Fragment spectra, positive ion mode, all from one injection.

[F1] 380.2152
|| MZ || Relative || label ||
|| 84.087 || 19 ||  ||
|| 86.102 || 170 ||  ||
|| 101.075 || 171 ||  ||
|| 103.059 || 21 ||  ||
|| 109.069 || 21 ||  ||
|| 110.075 || 80 ||  ||
|| 112.088 || 23 ||  ||
|| 120.086 || 119 ||  ||
|| 122.101 || 18 ||  ||
|| 124.116 || 31 ||  ||
|| 126.131 || 46 ||  ||
|| 127.055 || 26 ||  ||
|| 129.106 || 67 ||  ||
|| 130.065 || 42 || C9H8N+ ||
|| 142.069 || 23 ||  ||
|| 142.125 || 292 ||  ||
|| 143.121 || 77 ||  ||
|| 144.125 || 19 ||  ||
|| 156.076 || 21 ||  ||
|| 159.095 || 20 ||  ||
|| 166.091 || 27 ||  ||
|| 169.125 || 28 ||  ||
|| 170.063 || 22 ||  ||
|| 171.113 || 28 ||  ||
|| 179.066 || 20 ||  ||
|| 183.150 || 23 ||  ||
|| 187.145 || 999 || C9H19N2O2+ loss of C10H11NO3 ||
|| 188.149 || 72 ||  ||
|| 189.150 || 18 ||  ||
|| 196.101 || 29 ||  ||
|| 197.099 || 23 ||  ||
|| 215.150 || 23 ||  ||
|| 223.154 || 23 ||  ||
|| 255.102 || 25 ||  ||
|| 267.145 || 26 ||  ||
|| 346.211 || 24 ||  ||
Result: Likely formula C19H29N3O5 ([M+H]+, ion C19H30N3O5+). Class: Polypeptides. RT 3.5 min.
Ranked candidates for C19H29N3O5 [M+H]+: Thr-Leu-Phe, CC(C)CC(NC(=O)C(N)C(C)O)C(=O)NC(Cc1ccccc1)C(=O)O 12%; Thr-Ile-Phe, CCC(C)C(NC(=O)C(N)C(C)O)C(=O)NC(Cc1ccccc1)C(=O)O 11%; none of these 77%

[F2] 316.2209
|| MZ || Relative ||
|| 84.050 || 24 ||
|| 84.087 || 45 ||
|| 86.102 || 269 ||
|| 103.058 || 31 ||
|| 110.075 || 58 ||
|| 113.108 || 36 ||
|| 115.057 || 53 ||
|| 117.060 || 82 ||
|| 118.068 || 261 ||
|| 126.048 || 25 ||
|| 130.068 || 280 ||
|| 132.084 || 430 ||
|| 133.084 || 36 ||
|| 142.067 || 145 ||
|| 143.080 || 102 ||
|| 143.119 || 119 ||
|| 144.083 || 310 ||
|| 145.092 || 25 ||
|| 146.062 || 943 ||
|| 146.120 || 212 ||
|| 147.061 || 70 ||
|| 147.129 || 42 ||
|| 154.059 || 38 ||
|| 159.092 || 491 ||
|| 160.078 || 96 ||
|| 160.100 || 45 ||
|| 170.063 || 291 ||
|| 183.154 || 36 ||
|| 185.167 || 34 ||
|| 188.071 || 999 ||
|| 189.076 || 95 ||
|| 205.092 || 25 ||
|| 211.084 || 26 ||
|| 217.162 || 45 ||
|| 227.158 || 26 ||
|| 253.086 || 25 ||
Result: Best ion formula, uncertain: C15H30N3O4+. This scan alone may not settle the call. Some main peaks are unassigned, so the spectrum may be mixed. RT 3.5 min.

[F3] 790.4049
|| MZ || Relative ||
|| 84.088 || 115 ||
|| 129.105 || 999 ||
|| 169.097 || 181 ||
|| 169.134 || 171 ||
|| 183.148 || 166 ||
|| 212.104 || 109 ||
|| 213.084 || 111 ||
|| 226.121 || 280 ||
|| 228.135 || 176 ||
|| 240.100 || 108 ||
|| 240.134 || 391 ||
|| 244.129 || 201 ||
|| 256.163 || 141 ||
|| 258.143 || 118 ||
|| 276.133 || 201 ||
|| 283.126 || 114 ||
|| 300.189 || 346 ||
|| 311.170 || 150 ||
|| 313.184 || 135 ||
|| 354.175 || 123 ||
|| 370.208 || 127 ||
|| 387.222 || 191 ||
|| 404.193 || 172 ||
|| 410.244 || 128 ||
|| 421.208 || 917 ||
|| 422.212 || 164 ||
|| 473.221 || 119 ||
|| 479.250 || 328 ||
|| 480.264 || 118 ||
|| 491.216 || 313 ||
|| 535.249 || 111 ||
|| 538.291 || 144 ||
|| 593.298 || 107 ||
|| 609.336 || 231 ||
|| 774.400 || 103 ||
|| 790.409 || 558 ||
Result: By mass alone: 169.134 C9H17N2O+. RT 3.4 min.

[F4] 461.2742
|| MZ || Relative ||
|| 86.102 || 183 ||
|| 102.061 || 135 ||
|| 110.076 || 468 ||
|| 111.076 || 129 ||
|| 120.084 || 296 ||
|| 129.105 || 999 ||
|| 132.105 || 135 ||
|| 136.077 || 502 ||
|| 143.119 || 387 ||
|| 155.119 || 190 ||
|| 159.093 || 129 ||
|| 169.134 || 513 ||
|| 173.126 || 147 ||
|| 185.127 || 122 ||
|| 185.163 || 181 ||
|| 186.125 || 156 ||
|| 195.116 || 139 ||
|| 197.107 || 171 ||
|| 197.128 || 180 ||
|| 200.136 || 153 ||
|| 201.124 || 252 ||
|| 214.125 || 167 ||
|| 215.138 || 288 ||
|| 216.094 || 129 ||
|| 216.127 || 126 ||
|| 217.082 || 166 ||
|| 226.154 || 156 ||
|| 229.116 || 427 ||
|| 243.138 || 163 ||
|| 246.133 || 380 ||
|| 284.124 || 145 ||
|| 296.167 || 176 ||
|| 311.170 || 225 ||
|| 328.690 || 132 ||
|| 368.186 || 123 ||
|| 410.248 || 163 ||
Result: By mass alone: 169.134 C9H17N2O+, 136.077 C8H10NO+. RT 3.4 min.

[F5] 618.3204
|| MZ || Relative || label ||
|| 102.058 || 222 ||  ||
|| 110.075 || 372 ||  ||
|| 120.084 || 475 ||  ||
|| 129.105 || 999 ||  ||
|| 136.078 || 654 ||  ||
|| 147.078 || 350 ||  ||
|| 155.092 || 191 || C6H11N4O+ ||
|| 169.099 || 326 ||  ||
|| 183.152 || 315 ||  ||
|| 185.092 || 232 || C8H13N2O3+ ||
|| 187.073 || 293 || C8H7N6+ ||
|| 200.145 || 203 ||  ||
|| 201.123 || 335 || C9H17N2O3+ ||
|| 211.147 || 394 ||  ||
|| 215.141 || 293 ||  ||
|| 217.134 || 358 || C13H17N2O+ ||
|| 226.115 || 198 || C5H16N5O5+ ||
|| 233.130 || 245 || C13H17N2O2+ ||
|| 235.103 || 210 ||  ||
|| 240.131 || 216 || C6H18N5O5+ ||
|| 242.147 || 293 || C6H20N5O5+ ||
|| 243.132 || 233 || C9H17N5O3+• ||
|| 244.092 || 349 ||  ||
|| 244.133 || 234 || C15H18NO2+ ||
|| 245.132 || 405 || C19H17+ ||
|| 257.129 || 199 || C15H17N2O2+ ||
|| 261.126 || 296 || C17H15N3+• ||
|| 359.165 || 283 ||  ||
|| 360.171 || 222 || C24H24O3+• ||
|| 393.170 || 290 || C24H25O5+ ||
|| 417.212 || 195 ||  ||
|| 435.219 || 362 ||  ||
|| 477.990 || 228 ||  ||
|| 505.241 || 319 || C23H33N6O7+ loss of C6H11NO ||
|| 540.001 || 643 ||  ||
|| 558.026 || 283 ||  ||
Result: Likely formula C29H43N7O8 ([M+H]+, ion C29H44N7O8+). Class: Polypeptides. This scan alone may not settle the call. RT 3.4 min.
Ranked candidates for C29H43N7O8 [M+H]+: CCC(C)C(N)C(=O)N1CCCC1C(=O)NC(Cc1ccccc1)C(=O)NC(CC(N)=O)C(=O)NC(CCC(N)=O)C(=O)O (in silico) 10%; none of these 90%

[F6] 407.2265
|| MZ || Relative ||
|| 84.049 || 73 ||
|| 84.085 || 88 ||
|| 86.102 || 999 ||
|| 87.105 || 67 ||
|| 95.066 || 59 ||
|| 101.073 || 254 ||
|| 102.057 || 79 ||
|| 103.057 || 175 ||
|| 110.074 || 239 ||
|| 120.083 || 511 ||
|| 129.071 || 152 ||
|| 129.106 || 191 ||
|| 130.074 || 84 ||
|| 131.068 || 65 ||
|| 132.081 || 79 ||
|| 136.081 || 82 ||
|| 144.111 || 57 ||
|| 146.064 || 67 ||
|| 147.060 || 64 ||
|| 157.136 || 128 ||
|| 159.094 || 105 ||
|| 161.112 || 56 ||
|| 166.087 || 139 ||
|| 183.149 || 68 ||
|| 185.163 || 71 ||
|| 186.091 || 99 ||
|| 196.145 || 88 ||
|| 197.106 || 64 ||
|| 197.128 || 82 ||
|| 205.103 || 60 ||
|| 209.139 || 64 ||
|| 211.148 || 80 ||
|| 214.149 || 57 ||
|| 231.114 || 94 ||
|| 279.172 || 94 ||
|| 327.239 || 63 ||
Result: Best ion formula, uncertain: C20H31N4O5+. Some main peaks are unassigned, so the spectrum may be mixed. RT 3.6 min.

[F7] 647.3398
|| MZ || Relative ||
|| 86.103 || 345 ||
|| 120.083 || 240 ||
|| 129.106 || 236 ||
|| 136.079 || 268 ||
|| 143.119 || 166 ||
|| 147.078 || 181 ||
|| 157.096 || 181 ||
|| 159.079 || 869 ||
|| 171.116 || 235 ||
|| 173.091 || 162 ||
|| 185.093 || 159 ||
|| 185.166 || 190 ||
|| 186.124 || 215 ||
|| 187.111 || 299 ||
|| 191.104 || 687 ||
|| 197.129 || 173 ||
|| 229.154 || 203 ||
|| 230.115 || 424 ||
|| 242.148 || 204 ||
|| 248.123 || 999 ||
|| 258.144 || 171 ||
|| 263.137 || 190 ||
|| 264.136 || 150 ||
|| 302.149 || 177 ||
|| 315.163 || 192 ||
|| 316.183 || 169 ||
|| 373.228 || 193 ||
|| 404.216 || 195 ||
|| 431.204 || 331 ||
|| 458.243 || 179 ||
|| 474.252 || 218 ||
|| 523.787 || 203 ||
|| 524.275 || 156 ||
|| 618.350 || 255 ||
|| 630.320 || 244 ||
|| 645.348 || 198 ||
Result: Mass differences fit NH3 to 630.320. By mass alone: 143.119 C7H15N2O+. RT 3.6 min.

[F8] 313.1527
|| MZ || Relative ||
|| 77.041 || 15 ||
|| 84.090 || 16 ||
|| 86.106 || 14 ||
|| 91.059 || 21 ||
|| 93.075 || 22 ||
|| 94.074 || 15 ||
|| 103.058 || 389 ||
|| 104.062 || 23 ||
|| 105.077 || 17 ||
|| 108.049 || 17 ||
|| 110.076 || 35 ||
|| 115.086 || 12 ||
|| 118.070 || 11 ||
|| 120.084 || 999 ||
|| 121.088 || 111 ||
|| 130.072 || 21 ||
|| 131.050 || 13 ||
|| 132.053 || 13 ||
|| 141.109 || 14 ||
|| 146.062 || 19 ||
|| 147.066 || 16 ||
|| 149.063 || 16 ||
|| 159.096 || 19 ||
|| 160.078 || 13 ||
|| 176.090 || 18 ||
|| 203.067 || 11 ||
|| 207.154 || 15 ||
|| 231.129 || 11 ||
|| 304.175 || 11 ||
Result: Composition C18H21N2O3+; not identified further. This scan alone may not settle the call. Some main peaks are unassigned, so the spectrum may be mixed. RT 3.6 min.

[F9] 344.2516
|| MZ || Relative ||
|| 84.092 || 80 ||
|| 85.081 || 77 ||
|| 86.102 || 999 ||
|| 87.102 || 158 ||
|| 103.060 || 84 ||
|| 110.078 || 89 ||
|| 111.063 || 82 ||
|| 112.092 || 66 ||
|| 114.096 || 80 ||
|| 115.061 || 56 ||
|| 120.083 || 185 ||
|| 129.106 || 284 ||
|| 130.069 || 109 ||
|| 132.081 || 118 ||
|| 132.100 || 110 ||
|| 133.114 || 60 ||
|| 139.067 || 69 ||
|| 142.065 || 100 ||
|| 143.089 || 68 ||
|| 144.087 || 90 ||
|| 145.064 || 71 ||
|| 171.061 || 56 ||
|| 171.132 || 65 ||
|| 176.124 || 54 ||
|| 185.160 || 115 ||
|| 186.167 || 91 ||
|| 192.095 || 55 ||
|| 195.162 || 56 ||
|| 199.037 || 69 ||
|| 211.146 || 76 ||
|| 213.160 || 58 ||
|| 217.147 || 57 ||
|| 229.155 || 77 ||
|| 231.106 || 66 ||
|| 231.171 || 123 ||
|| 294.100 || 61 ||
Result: Best ion formula, uncertain: C17H34N3O4+. This scan alone may not settle the call. Some main peaks are unassigned, so the spectrum may be mixed. RT 3.5 min.

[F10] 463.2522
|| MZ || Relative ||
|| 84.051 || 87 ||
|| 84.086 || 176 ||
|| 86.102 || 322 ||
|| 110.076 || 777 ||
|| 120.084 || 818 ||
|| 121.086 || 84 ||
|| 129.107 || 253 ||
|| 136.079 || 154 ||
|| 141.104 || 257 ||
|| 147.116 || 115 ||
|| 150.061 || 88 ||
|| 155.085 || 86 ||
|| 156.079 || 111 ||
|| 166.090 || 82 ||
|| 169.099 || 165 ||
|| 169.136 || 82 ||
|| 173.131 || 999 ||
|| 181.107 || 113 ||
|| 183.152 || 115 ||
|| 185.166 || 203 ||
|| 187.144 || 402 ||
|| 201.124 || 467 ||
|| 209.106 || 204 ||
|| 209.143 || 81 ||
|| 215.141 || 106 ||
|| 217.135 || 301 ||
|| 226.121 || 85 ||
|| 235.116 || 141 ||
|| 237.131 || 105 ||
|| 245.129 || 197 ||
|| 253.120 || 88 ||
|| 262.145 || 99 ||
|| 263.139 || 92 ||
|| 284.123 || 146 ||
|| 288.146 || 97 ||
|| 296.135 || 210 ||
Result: Best ion formula, uncertain: C23H35N4O6+. Some main peaks are unassigned, so the spectrum may be mixed. RT 3.5 min.

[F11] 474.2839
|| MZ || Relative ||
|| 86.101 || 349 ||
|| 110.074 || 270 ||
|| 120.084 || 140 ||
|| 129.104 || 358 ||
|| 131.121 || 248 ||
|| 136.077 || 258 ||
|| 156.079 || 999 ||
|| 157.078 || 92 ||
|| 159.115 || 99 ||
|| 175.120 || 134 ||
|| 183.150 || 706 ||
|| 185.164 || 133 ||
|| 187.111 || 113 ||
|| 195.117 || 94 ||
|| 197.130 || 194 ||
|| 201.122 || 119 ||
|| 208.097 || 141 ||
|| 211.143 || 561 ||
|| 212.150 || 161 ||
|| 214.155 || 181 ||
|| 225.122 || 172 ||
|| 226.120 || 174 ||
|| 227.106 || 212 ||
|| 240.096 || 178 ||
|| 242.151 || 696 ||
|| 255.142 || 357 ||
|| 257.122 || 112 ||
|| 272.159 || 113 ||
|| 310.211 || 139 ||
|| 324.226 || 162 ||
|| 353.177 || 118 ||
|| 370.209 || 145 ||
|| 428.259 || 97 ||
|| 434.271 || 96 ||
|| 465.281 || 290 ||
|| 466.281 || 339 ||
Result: Unknown. RT 3.5 min.

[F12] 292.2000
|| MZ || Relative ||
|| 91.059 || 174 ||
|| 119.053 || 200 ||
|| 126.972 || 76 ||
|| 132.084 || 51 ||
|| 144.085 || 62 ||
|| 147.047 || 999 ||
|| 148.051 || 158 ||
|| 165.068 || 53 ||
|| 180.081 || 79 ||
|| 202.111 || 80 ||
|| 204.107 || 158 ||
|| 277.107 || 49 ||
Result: Best ion formula, uncertain: C16H26N3O2+. Possibly formed in the source. Some main peaks are unassigned, so the spectrum may be mixed. RT 3.7 min.

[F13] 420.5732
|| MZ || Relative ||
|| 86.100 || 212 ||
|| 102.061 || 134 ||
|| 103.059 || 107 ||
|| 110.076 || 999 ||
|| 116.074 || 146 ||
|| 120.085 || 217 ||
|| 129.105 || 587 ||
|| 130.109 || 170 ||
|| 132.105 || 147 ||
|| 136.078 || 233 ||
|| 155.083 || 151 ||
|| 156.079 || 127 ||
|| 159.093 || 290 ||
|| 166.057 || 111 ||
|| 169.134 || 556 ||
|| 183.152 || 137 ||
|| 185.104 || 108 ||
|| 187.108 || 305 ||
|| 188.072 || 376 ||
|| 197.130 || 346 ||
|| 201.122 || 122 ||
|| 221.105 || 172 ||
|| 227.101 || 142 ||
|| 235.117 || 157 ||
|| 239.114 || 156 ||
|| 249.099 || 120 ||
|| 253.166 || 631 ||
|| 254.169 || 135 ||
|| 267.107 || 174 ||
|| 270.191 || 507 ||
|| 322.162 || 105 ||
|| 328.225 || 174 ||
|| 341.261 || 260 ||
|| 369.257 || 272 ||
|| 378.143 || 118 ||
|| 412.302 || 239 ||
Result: By mass alone: 169.134 C9H17N2O+. RT 3.5 min.

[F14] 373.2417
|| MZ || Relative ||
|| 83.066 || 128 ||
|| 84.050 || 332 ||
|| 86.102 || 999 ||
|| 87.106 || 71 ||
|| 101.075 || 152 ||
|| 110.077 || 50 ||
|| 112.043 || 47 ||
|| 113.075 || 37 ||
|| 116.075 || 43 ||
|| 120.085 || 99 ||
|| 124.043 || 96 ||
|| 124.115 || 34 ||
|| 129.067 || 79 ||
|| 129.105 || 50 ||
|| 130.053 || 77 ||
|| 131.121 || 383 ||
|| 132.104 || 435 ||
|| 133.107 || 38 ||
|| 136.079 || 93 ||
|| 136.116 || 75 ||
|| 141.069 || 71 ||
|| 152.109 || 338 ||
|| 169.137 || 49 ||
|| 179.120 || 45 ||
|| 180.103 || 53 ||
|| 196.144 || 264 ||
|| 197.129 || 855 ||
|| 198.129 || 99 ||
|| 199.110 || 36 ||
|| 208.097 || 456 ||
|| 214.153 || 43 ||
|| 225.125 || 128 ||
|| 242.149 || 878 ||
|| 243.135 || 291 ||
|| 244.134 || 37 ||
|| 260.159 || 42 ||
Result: Composition C17H33N4O5+; not identified further. This scan alone may not settle the call. Some main peaks are unassigned, so the spectrum may be mixed. RT 3.4 min.

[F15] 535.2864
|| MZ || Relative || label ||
|| 84.084 || 66 ||  ||
|| 86.102 || 419 ||  ||
|| 102.058 || 84 ||  ||
|| 110.073 || 215 ||  ||
|| 117.071 || 65 ||  ||
|| 129.105 || 642 ||  ||
|| 136.078 || 73 ||  ||
|| 141.102 || 63 || C7H13N2O+ ||
|| 145.064 || 135 || C8H7N3+• ||
|| 159.093 || 241 ||  ||
|| 173.130 || 70 || C8H17N2O2+ ||
|| 183.148 || 63 ||  ||
|| 185.165 || 999 || C10H21N2O+ ||
|| 186.123 || 112 ||  ||
|| 187.073 || 157 || C8H7N6+ ||
|| 195.080 || 85 || C14H11O+ ||
|| 201.123 || 88 || C9H17N2O3+ ||
|| 202.083 || 116 || C7H12N3O4+ ||
|| 203.103 || 83 ||  ||
|| 213.125 || 81 ||  ||
|| 213.158 || 307 ||  ||
|| 215.139 || 71 || C10H19N2O3+ ||
|| 226.114 || 69 || C5H16N5O5+ ||
|| 227.114 || 198 || C9H15N4O3+ ||
|| 228.136 || 87 ||  ||
|| 239.112 || 74 || C9H19O7+ ||
|| 244.129 || 130 || C10H18N3O4+ ||
|| 249.097 || 67 || C10H17O7+ ||
|| 258.153 || 61 ||  ||
|| 308.091 || 72 ||  ||
|| 337.194 || 85 ||  ||
|| 341.156 || 213 || C13H21N6O5+ loss of C12H18O2 ||
|| 365.191 || 79 ||  ||
|| 389.130 || 70 ||  ||
|| 454.239 || 216 ||  ||
|| 514.289 || 75 ||  ||
Result: Likely formula C25H38N6O7 ([M+H]+, ion C25H39N6O7+). This scan alone may not settle the call. RT 3.5 min.

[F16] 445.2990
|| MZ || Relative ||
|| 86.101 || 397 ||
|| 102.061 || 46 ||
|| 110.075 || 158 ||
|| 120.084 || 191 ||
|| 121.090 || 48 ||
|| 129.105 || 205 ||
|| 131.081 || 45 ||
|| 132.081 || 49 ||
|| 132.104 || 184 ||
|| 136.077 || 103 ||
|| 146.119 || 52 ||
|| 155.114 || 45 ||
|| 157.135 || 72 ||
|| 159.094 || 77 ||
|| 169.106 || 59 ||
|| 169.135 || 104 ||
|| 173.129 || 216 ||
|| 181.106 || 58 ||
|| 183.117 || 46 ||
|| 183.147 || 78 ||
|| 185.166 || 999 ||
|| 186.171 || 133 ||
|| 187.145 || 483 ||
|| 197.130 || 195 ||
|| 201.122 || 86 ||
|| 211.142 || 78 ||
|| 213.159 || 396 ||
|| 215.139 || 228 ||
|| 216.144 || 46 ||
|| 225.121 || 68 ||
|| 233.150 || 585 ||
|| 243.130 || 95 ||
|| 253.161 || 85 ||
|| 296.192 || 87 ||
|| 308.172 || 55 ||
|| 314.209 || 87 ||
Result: Likely formula C21H40N4O6 ([M+H]+, ion C21H41N4O6+). RT 3.6 min.

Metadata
Sample origin: Mus musculus
Instrument: maXis 4G
Material: stomach
Treatment: PLT bile acid gavage
Extract: methanol-water (7:3)
Study: Bile acids gavage experiment
